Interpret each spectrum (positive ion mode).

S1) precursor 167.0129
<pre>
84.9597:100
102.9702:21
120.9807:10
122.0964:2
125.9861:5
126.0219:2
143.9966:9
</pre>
Reads as inorganic or metal-containing ion. Retention time: 41 s.

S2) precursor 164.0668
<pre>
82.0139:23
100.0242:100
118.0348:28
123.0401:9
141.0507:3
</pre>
Likely magnesium adduct ion: MgC6H10N3O+. Retention time: 35 s.

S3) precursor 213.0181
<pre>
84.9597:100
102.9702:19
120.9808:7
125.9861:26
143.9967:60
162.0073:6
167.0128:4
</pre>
Likely calcium adduct ion: CaC6H9N2O4+. Retention time: 32 s.

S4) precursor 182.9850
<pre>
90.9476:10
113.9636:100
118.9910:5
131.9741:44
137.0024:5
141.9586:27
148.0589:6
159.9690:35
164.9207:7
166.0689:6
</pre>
Reads as inorganic or metal-containing ion. Retention time: 36 s.

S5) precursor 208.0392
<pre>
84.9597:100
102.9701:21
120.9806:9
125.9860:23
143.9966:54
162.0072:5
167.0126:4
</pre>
Likely calcium adduct ion: CaC7H10N3O2+. Retention time: 35 s.

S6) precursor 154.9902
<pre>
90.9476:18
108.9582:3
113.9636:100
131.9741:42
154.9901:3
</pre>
Reads as inorganic or metal-containing ion. Retention time: 30 s.

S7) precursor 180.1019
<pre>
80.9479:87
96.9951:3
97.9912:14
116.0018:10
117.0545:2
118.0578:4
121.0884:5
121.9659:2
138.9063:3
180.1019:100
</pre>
Ion formula probably C10H14NO2+. Some main peaks are unassigned, so the spectrum may be mixed. Retention time: 43 s.

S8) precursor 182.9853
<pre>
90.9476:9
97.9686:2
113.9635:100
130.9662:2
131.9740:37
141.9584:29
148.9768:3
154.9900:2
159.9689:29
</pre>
Reads as inorganic or metal-containing ion. Retention time: 30 s.

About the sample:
Source given for the study: environmental samples
Mass spectrometer: Q Exactive
Preparation in this study: PPL solid-phase extraction of seawater DOM acidified to different pH; non-targeted LC-MS/MS on Q Exactive.
Treatment: sample pH 4 before extraction
Extract: PPL solid-phase extraction at pH 4
Material: seawater dissolved organic matter
Setting: coastal pier, seawater
Study: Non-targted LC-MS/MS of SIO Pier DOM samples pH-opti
